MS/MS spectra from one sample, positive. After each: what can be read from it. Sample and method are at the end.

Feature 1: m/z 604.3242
104.1074=3; 214.0477=100 C10H9NNaO3+; 413.2666=35 C24H38NaO4+; 604.3253=89 precursor
Interpretation: C34H47NNaO7+; most likely C34H47NO7 as [M+Na]+. No structure assigned. Eluted at 354 s.
Possible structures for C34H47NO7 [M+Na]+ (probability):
  0.17 CC(CCC(=O)O)C1CCC2C3C(O)CC4CC(OC(=O)CC5C(=O)Nc6ccccc65)CCC4(C)C3CC(O)C12C (in silico)
  0.83 something else

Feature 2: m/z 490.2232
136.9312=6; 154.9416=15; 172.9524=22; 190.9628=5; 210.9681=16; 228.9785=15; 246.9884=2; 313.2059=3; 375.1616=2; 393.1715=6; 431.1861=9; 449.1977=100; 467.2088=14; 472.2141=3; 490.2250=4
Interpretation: Tentative formulas, best first: C24H37NNaO6S+ 0.49. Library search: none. Eluted at 358 s.

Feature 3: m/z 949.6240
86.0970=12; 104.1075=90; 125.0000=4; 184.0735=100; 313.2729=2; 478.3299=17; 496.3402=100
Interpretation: Low-mass fragments fit 104.1075 C5H14NO+, 86.0970 C5H12N+. Possible markers: 104.1075 (choline). Formula: undetermined. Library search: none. Eluted at 360 s.

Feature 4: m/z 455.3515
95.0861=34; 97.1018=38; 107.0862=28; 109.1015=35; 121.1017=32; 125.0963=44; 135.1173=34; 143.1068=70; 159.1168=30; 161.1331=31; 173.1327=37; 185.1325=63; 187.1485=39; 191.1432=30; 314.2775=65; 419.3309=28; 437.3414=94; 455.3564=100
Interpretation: Losses from the precursor: H2O to 437.3414, 2 H2O to 419.3309. Low-mass fragments fit 173.1327 C13H17+, 161.1331 C12H17+, 159.1168 C12H15+, 143.1068 C8H15O2+, 135.1173 C10H15+, 125.0963 C8H13O+, 109.1015 C8H13+, 107.0862 C8H11+, 97.1018 C7H13+, 95.0861 C7H11+. Formula: undetermined. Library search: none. Eluted at 366 s.

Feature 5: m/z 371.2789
81.0706=63 C6H9+; 93.0704=17 C7H9+; 95.0861=59 C7H11+; 99.0810=67 C6H11O+; 107.0861=19 C8H11+; 109.1016=27 C8H13+; 121.1014=24; 135.1169=18 C10H15+; 147.1170=73 C11H15+; 149.0962=16 C10H13O+; 153.1275=18 C10H17O+; 163.1484=28 C12H19+; 165.1275=35 C11H17O+; 181.1587=18 C12H21O+; 243.2106=33 C18H27+; 261.2214=39 C18H29O+; 279.2320=94 C18H31O2+; 353.2690=100 C21H37O4+
Interpretation: Probably MG 18:2;O, C21H38O5, as [M+H]+. Eluted at 371 s.

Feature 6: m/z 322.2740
81.0706=100 C6H9+; 83.0861=41 C6H11+; 93.0705=51 C7H9+; 95.0861=96 C7H11+; 97.1019=58 C7H13+; 107.0860=43 C8H11+; 109.1016=55 C8H13+; 111.1171=33 C8H15+; 121.1013=52; 123.1172=29 C9H15+; 133.1014=26 C10H13+; 135.1171=38 C10H15+; 149.1329=34 C11H17+; 161.1326=26 C12H17+; 245.2261=47 C18H29+; 263.2374=66 C18H31O+; 304.2646=26 C20H34NO+; 322.2739=60 precursor
Interpretation: A weak lead: NAE 18:3, C20H35NO2, [M+H]+. Eluted at 379 s.

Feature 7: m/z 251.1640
83.0861=9 C6H11+; 95.0858=6 C7H11+; 97.1013=7 C7H13+; 131.0540=8; 140.0592=10; 163.0756=11 C10H11O2+; 169.1068=12; 177.0911=37 C11H13O2+; 178.1115=30; 187.1168=40; 191.1067=60 C12H15O2+; 191.1793=6; 205.1224=5 C13H17O2+; 213.0801=8; 227.0953=7; 233.1537=35 C15H21O2+; 241.1105=6; 251.1640=100 precursor
Interpretation: C15H23O3+; most likely C15H22O3 as [M+H]+. No structure assigned. Eluted at 383 s.

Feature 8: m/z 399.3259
81.0705=21 C6H9+; 95.0861=23 C7H11+; 107.0860=13 C8H11+; 109.1015=20 C8H13+; 121.1016=16; 133.1015=14 C10H13+; 135.1171=23 C10H15+; 147.1168=21 C11H15+; 149.1327=17 C11H17+; 161.1325=24 C12H17+; 175.1485=17 C13H19+; 189.1638=17 C14H21+; 203.1795=12 C15H23+; 215.1793=22 C16H23+; 243.2103=14; 257.2263=14 C19H29+; 317.2454=11; 399.3258=100 precursor
Interpretation: C27H43O2+; most likely C27H46O4 as [M+H-2H2O]+. No structure assigned. Eluted at 386 s.
Possible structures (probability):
  0.21 3beta,7beta-Dihydroxy-5beta-cholestan-26-oic acid, CC(CCCC(C)C1CCC2C3C(O)CC4CC(O)CCC4(C)C3CCC12C)C(=O)O as [M+H-2H2O]+
  0.20 3-hydroxy-5-cholestenoic acid, CC(CCCC(C)C1CCC2C3CC=C4CC(O)CCC4(C)C3CCC12C)C(=O)O as [M+H-H2O]+
  0.59 something else

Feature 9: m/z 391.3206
81.0705=8 C6H9+; 83.0861=6 C6H11+; 95.0495=2 C6H7O+; 95.0861=10 C7H11+; 97.1016=5 C7H13+; 109.1017=7 C8H13+; 111.0447=8 C6H7O2+; 123.0443=39 C7H7O2+; 123.1174=3 C9H15+; 137.0598=5 C8H9O2+; 149.0234=36; 149.0598=8 C9H9O2+; 163.0756=9 C10H11O2+; 167.0342=3; 350.1639=5; 355.2627=3; 373.3116=3 C25H41O2+; 391.3210=100 precursor
Interpretation: C25H43O3+; most likely C25H42O3 as [M+H]+. No structure assigned. Eluted at 393 s.

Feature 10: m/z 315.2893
75.0448=100 C3H7O2+; 81.0705=4; 83.0861=21 C6H11+; 85.1018=6 C6H13+; 95.0860=3; 97.1017=31 C7H13+; 111.1173=10 C8H15+; 120.0956=2; 125.1331=3; 184.0732=4; 187.1120=9; 194.9752=3; 220.1302=3; 279.2328=2
Interpretation: Probably MG O-16:1, C19H38O3, as [M+H]+. Eluted at 394 s.

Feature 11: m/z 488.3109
120.9663=3; 145.9979=3; 175.1121=4; 176.9923=26 C3H7NaO5P+; 195.0028=3; 365.3032=3; 427.2577=13; 445.2692=100 C21H43NaO6P+; 488.3116=24 precursor
Interpretation: Probably LPE O-18:1, C23H48NO6P, as [M+Na]+. Eluted at 395 s.

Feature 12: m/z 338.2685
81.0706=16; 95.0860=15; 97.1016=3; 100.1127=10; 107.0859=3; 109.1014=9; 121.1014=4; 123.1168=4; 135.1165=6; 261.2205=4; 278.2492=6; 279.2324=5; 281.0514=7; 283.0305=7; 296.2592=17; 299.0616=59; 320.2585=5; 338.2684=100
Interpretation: Losses from the precursor: C2H2O to 296.2592, C2H4O2 to 278.2492. Low-mass fragments fit 123.1168 C9H15+, 109.1014 C8H13+, 107.0859 C8H11+, 100.1127 C6H14N+, 97.1016 C7H13+, 95.0860 C7H11+, 81.0706 C6H9+. Formula: undetermined. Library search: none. Eluted at 398 s.

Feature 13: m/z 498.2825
81.0705=7 C6H9+; 83.0862=5 C6H11+; 84.0451=3; 85.1018=5 C6H13+; 88.0399=39 C3H6NO2+; 95.0861=10 C7H11+; 97.1019=3; 98.9846=7 H4O4P+; 106.0503=21 C3H8NO3+; 109.1015=6 C8H13+; 123.1172=3; 130.0500=5 C5H8NO3+; 147.0767=5; 155.0104=28 C3H8O5P+; 173.0209=5 C3H10O6P+; 313.2738=100 C19H37O3+; 326.2693=9 C19H36NO3+; 393.2396=16
Interpretation: A weak lead: LPS 16:0, C22H44NO9P, [M+H]+. Eluted at 401 s.

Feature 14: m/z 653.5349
81.0705=65 C6H9+; 93.0704=34 C7H9+; 95.0860=60 C7H11+; 97.1015=22 C7H13+; 107.0859=40 C8H11+; 109.1016=43 C8H13+; 121.1013=52; 123.1169=29 C9H15+; 135.1170=56 C10H15+; 149.1324=52 C11H17+; 163.1479=33 C12H19+; 173.1325=26 C13H17+; 243.2106=42 C18H27+; 247.2421=69 C18H31+; 261.2212=99 C18H29O+; 265.2527=100 C18H33O+; 283.2630=98 C18H35O2+; 335.2599=23 C21H35O3+
Interpretation: Ion formula probably C39H73O7+. Eluted at 403 s.

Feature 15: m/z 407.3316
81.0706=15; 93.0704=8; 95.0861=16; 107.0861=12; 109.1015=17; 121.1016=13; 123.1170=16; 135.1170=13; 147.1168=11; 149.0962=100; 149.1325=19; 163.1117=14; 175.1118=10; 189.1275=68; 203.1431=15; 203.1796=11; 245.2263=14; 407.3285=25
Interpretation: Tentative formulas, best first: C29H43O+ 0.74. Under C29H43O+: fragments: 245.2263 C18H29+, 203.1796 C15H23+, 203.1431 C14H19O+, 189.1275 C13H17O+, 175.1118 C12H15O+, 163.1117 C11H15O+, 149.1325 C11H17+, 149.0962 C10H13O+, 147.1168 C11H15+, 135.1170 C10H15+, 123.1170 C9H15+, 109.1015 C8H13+, 107.0861 C8H11+, 95.0861 C7H11+, 93.0704 C7H9+, 81.0706 C6H9+. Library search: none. Eluted at 408 s.

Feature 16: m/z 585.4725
81.0706=38 C6H9+; 83.0862=10 C6H11+; 95.0861=42 C7H11+; 107.0859=12 C8H11+; 109.1017=31 C8H13+; 119.0858=12 C9H11+; 121.1015=19; 123.1170=17 C9H15+; 133.1017=16 C10H13+; 135.1171=21 C10H15+; 147.1169=14 C11H15+; 161.1326=15 C12H17+; 243.2106=13 C18H27+; 253.2173=13 C16H29O2+; 261.2216=28 C18H29O+; 279.2320=100 C18H31O2+; 297.2422=48; 567.4618=23 C34H63O6+
Interpretation: Ion formula probably C34H65O7+. Eluted at 409 s.

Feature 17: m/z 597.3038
79.0549=6 C6H7+; 81.0705=21 C6H9+; 83.0861=5 C6H11+; 93.0704=8 C7H9+; 95.0861=20 C7H11+; 98.9847=17 H4O4P+; 107.0860=7 C8H11+; 109.1017=10 C8H13+; 121.1015=7; 123.0443=9 C7H7O2+; 123.1171=5 C9H15+; 133.1016=5 C10H13+; 135.1170=5 C10H15+; 155.0105=28 C3H8O5P+; 245.2262=5 C18H29+; 263.2373=9 C18H31O+; 317.0633=5 C9H18O10P+; 337.2738=100 C21H37O3+
Interpretation: A weak lead: LPI 18:2, C27H49O12P, [M+H]+. Eluted at 412 s.

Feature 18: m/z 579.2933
79.0550=8 C6H7+; 81.0704=31 C6H9+; 83.0862=6 C6H11+; 93.0704=7 C7H9+; 95.0860=33 C7H11+; 98.9846=33 H4O4P+; 109.1016=12 C8H13+; 121.1016=11; 123.1171=9 C9H15+; 137.1325=6 C10H17+; 149.1332=6 C11H17+; 155.0105=100 C3H8O5P+; 161.1322=7 C12H17+; 163.1482=6 C12H19+; 245.2272=13 C18H29+; 263.2374=20 C18H31O+; 317.0636=12 C9H18O10P+; 337.2738=72 C21H37O3+
Interpretation: Ion formula probably C27H48O11P+. Likely class: Glycerophospholipids. Eluted at 412 s.

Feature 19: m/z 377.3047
81.0705=6 C6H9+; 83.0861=10 C6H11+; 89.0603=4; 93.0703=2; 95.0860=4; 97.1016=9 C7H13+; 111.0444=2; 123.0444=100 C7H7O2+; 137.0597=19 C8H9O2+; 149.0599=36 C9H9O2+; 163.0755=53 C10H11O2+; 177.0911=6 C11H13O2+; 191.1062=2; 195.1233=4; 359.2939=12; 377.3065=23 precursor
Interpretation: Ion formula probably C24H41O3+. Eluted at 413 s.

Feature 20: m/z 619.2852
81.0705=7 C6H9+; 93.0705=5 C7H9+; 95.0860=8 C7H11+; 107.0860=3; 109.1018=4; 121.1016=4; 176.9915=9; 181.0108=4 C6H6NaO5+; 199.0212=15 C6H8NaO6+; 203.0533=7 C6H12NaO6+; 265.0084=15 C6H11NaO8P+; 283.0191=32 C6H13NaO9P+; 321.2407=34 C18H34NaO3+; 337.2735=13 C21H37O3+; 439.2223=44 C21H37NaO6P+; 443.3499=100; 457.2306=4; 619.2867=55 precursor
Interpretation: Ion formula probably C27H49NaO12P+. This scan alone may not settle the call. Eluted at 414 s.

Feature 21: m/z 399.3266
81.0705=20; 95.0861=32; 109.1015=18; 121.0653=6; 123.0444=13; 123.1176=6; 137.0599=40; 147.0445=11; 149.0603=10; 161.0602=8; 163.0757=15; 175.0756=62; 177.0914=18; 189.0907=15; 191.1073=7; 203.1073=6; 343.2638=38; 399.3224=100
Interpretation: Tentative formulas, best first: C27H43O2+ 0.61. Under C27H43O2+: peaks explained: 343.2638 C23H35O2+, 203.1073 C13H15O2+, 191.1073 C12H15O2+, 189.0907 C12H13O2+, 177.0914 C11H13O2+, 175.0756 C11H11O2+, 163.0757 C10H11O2+, 161.0602 C10H9O2+, 149.0603 C9H9O2+, 147.0445 C9H7O2+, 137.0599 C8H9O2+, 123.1176 C9H15+, 123.0444 C7H7O2+, 121.0653 C8H9O+, 109.1015 C8H13+, 95.0861 C7H11+, 81.0705 C6H9+. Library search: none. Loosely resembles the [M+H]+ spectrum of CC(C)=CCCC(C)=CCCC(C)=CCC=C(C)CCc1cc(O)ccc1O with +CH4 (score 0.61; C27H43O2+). Eluted at 415 s.

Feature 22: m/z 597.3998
81.0705=10 C6H9+; 83.0863=5 C6H11+; 95.0861=9 C7H11+; 98.9848=6; 109.1017=5 C8H13+; 123.0444=100 C7H7O2+; 137.0599=4 C8H9O2+; 141.0185=4 C6H5O4+; 147.0442=27 C9H7O2+; 155.0105=13; 189.0547=4 C11H9O3+; 219.0654=7 C12H11O4+; 263.0552=5 C13H11O6+; 263.2371=4; 337.2740=46 C21H37O3+; 403.3574=65 C27H47O2+; 427.3570=11 C29H47O2+; 468.3603=8
Interpretation: Ion formula probably C33H57O9+. Eluted at 415 s.

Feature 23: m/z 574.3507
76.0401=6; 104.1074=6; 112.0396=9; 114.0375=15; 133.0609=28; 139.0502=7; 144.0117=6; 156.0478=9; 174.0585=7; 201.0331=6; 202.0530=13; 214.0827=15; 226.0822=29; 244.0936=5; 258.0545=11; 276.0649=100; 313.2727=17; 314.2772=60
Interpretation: Low-mass fragments fit 139.0502 C6H7N2O2+, 112.0396 C5H6NO2+, 104.1074 C5H14NO+. Formula: undetermined. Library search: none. Eluted at 418 s.

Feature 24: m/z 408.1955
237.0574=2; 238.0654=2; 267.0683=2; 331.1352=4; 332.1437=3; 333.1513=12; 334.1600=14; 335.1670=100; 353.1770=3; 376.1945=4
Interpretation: Tentative formulas, best first: C20H30N3O4S+ 0.11. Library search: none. Eluted at 418 s.

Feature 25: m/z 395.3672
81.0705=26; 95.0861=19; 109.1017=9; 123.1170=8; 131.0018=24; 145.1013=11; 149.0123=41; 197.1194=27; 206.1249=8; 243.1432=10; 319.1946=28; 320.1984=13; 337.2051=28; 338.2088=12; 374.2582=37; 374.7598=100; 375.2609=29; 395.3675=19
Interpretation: Ion formula probably C29H47+. This scan alone may not settle the call. Some main peaks are unassigned, so the spectrum may be mixed. Eluted at 421 s.

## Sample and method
Species: Mus musculus
Acquired on: Q Exactive
Material: feces
Extract: methanol-water (4:1)
Treatment: iron-supplemented diet (0.6% Fe)
Health: healthy
Method: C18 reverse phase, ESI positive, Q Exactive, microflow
Time: day 0
Study: 09182020 Mouse diet study microflow
